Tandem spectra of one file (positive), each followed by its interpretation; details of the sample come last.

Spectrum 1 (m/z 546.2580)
86.097 : 70 C5H12N+, 102.055 : 17 C4H8NO2+, 135.050 : 15, 146.027 : 34 C5H8NO2S+, 199.071 : 28 C8H11N2O4+, 221.094 : 16, 227.181 : 19 C14H27S+, 228.185 : 15 C17H24+•, 231.041 : 20, 241.107 : 15 C13H13N4O+, 312.154 : 83 C14H22N3O5+, 320.092 : 25 C13H20O7S+•, 345.143 : 17, 415.168 : 16 C22H27N2O4S+, 433.172 : 73 C17H29N4O7S+, 434.181 : 27, 500.708 : 17, 528.251 : 19, 529.230 : 19 C23H37N4O8S+ loss of NH3, 530.252 : 16, 543.358 : 16, 546.257 : 100 C23H40N5O8S+ precursor
Interpretation: Tentative composition C23H40N5O8S+. Estimated probability 0.55. RT 2.5 min.

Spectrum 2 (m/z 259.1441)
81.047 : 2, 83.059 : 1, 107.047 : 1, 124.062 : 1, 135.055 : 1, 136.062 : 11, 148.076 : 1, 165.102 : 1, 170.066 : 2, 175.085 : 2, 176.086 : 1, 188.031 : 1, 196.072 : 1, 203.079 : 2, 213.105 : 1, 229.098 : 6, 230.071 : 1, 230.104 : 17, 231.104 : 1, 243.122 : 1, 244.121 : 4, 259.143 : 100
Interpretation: Precursor loses C4H8 to 203.079. No confident formula. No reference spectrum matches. RT 2.9 min.

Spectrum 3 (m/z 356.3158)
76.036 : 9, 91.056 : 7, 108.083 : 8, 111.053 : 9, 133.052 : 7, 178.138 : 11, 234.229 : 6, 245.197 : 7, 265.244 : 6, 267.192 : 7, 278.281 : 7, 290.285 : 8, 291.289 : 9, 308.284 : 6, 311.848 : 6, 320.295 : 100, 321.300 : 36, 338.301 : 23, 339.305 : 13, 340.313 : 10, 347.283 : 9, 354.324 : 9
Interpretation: Tentative composition C21H42NO3+. RT 4.7 min.

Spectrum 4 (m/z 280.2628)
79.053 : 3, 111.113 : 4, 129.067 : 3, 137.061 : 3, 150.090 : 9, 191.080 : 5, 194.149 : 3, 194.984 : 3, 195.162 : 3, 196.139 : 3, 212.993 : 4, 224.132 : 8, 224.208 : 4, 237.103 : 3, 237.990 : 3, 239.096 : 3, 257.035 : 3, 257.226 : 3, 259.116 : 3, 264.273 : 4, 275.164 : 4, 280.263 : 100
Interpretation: Tentative composition C18H34NO+. RT 4.7 min.

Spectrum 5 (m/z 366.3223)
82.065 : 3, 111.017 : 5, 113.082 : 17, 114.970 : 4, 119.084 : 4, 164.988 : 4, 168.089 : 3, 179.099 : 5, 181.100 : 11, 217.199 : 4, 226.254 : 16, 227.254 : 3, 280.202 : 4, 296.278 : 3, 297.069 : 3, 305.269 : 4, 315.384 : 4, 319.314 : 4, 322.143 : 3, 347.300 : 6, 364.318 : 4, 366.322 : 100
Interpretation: By mass alone: 111.017 C4H3N2O2+, 82.065 C5H8N+. No confident formula. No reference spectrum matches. RT 4.8 min.

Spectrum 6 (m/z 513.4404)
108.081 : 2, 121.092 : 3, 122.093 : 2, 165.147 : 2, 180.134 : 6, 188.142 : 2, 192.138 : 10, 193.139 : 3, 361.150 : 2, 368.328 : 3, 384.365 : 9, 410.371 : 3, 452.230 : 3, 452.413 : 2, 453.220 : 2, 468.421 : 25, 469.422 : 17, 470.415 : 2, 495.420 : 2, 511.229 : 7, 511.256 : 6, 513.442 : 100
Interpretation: No confident formula. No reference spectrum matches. RT 5.0 min.

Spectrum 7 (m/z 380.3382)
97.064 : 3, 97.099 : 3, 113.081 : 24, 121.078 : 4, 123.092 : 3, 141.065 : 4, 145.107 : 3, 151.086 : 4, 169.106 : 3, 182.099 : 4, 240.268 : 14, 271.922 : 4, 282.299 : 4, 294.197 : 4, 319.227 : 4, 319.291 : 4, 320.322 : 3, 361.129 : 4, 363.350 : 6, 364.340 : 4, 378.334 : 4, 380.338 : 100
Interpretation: By mass alone: 151.086 C8H11N2O+, 145.107 C5H13N4O+. No confident formula. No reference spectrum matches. RT 5.2 min.

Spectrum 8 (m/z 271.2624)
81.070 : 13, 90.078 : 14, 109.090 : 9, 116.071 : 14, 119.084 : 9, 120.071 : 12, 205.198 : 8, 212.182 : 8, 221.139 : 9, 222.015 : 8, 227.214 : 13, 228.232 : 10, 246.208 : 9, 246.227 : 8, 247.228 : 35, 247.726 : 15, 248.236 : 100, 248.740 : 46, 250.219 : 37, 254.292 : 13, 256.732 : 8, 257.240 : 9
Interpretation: Tentative composition C17H35O2+. Some main peaks are unassigned, so the spectrum may be mixed. RT 5.4 min.

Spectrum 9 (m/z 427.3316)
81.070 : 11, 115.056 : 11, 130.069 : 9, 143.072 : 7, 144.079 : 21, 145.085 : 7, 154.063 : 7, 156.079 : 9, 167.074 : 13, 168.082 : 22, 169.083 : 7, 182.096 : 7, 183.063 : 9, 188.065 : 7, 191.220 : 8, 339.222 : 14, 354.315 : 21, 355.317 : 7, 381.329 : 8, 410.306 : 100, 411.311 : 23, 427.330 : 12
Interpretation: Tentative composition C27H43N2O2+. RT 5.5 min.

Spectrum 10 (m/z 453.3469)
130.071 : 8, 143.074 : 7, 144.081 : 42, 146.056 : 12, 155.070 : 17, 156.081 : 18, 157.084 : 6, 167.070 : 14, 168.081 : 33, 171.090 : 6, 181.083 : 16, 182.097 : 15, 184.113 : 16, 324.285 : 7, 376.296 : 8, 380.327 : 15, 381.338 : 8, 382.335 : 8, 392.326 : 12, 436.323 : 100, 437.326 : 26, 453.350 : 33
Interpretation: By mass alone: 171.090 C11H11N2+, 144.081 C10H10N+. No confident formula. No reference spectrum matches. RT 5.7 min.

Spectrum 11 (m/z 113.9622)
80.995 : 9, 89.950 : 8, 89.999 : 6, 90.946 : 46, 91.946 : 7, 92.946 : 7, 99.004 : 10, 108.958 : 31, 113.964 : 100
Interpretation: Likely inorganic or metal-containing ion. Estimated probability 0.80. RT 5.8 min.

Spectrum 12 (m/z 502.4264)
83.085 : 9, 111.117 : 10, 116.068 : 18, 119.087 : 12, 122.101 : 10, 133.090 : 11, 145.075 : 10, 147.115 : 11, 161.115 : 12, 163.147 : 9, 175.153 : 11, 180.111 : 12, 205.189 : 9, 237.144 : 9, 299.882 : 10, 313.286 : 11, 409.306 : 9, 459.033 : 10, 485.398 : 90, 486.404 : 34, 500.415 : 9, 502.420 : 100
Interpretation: Precursor loses NH3 to 485.398. Candidate ion formulas, none certain: C32H56NO3+ 0.61. Assuming C32H56NO3+: main product ions: 485.398 C32H53O3+, 313.286 C23H37+, 163.147 C12H19+, 147.115 C11H15+, 111.117 C8H15+, 83.085 C6H11+. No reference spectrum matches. RT 5.8 min.

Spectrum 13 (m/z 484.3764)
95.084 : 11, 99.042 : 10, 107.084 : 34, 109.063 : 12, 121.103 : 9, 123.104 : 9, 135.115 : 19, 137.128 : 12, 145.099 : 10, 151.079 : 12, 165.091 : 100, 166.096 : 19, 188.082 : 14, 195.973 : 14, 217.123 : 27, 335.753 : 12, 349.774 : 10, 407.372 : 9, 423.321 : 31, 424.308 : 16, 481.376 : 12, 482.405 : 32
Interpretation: By mass alone: 165.091 C10H13O2+, 135.115 C10H15+, 107.084 C8H11+, 95.084 C7H11+. No confident formula. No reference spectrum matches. RT 5.8 min.

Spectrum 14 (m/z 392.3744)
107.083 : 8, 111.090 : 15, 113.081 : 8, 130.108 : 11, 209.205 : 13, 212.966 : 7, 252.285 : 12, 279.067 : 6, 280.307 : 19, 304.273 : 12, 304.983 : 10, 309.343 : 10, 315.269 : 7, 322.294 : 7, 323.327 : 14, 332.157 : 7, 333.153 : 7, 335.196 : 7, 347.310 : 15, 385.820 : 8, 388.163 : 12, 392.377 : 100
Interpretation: By mass alone: 113.081 C4H9N4+, 111.090 C6H11N2+. No confident formula. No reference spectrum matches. RT 6.0 min.

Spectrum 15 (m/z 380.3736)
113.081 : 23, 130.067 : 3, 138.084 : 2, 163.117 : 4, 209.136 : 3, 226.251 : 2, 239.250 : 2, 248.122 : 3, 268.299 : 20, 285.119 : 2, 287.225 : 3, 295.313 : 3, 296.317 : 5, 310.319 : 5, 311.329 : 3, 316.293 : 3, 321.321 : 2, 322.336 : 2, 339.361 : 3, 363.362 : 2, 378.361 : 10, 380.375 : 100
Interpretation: By mass alone: 113.081 C4H9N4+. No confident formula. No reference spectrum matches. RT 6.1 min.

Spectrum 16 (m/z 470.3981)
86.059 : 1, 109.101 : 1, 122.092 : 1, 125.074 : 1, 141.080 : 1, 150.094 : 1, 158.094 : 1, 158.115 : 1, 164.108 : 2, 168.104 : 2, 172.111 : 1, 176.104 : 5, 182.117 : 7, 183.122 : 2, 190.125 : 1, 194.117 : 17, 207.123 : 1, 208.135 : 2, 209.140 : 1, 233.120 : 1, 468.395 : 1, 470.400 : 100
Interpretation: Candidate ion formulas, none certain: C31H52NO2+ 0.68. If right, neutral C31H51NO2, [M+H]+. Assuming C31H52NO2+: fragment formulas: 194.117 C11H16NO2+, 182.117 C10H16NO2+, 172.111 C12H14N+, 109.101 C8H13+, 86.059 C4H8NO+. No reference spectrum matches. RT 6.2 min.

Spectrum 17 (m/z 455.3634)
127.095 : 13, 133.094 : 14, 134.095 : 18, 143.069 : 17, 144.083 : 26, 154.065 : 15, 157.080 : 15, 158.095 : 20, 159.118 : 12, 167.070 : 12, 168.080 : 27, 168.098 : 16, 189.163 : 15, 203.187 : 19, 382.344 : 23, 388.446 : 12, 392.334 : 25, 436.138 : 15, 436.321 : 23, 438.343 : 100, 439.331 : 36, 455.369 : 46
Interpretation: By mass alone: 167.070 C9H11O3+, 158.095 C11H12N+, 143.069 C7H11O3+, 134.095 C9H12N+. No confident formula. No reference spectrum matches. RT 6.2 min.

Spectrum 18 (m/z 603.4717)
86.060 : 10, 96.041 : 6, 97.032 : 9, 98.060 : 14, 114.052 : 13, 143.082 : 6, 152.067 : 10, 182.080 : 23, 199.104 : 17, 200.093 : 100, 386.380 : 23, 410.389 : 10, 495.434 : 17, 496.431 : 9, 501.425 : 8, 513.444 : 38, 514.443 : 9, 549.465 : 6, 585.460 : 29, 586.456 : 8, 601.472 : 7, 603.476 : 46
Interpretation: Precursor loses H2O to 585.460. By mass alone: 98.060 C5H8NO+, 86.060 C4H8NO+. No confident formula. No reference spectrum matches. RT 6.2 min.

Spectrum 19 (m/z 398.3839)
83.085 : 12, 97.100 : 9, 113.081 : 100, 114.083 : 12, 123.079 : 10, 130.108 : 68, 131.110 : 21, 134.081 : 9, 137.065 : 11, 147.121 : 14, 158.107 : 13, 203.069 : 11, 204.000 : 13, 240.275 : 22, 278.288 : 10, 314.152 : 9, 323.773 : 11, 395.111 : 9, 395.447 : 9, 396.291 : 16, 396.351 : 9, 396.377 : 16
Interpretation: By mass alone: 134.081 C5H12NO3+, 113.081 C4H9N4+, 83.085 C6H11+. No confident formula. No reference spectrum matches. RT 6.2 min.

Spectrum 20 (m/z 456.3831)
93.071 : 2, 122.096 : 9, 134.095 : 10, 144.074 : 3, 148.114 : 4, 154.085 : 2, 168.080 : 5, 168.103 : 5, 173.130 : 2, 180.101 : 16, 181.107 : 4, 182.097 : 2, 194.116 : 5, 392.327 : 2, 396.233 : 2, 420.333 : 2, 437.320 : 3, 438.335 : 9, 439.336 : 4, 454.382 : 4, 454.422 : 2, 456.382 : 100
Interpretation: Tentative composition C30H50NO2+. RT 6.3 min.

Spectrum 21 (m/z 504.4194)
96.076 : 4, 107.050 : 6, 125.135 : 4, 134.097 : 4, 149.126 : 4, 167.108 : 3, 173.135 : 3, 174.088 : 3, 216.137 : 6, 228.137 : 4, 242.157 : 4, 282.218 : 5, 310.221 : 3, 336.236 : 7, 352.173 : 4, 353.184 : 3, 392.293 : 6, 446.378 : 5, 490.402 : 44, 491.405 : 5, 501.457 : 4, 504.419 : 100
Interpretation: Candidate ion formulas, none certain: C35H54NO+ 0.38. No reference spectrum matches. RT 6.6 min.

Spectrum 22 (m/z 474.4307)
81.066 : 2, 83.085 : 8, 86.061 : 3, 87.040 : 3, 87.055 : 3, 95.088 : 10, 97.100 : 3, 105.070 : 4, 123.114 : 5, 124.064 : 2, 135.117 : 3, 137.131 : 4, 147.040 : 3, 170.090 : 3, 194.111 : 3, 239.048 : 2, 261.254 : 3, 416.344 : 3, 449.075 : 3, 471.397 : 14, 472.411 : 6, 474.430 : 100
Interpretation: Tentative composition C31H56NO2+. RT 6.6 min.

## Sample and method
Source: Homo sapiens
Acquired on: maXis
Extract: methanol-water (1:1)
Method: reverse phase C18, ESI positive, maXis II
Clinical group: healthy
Material: feces
Title: twin study
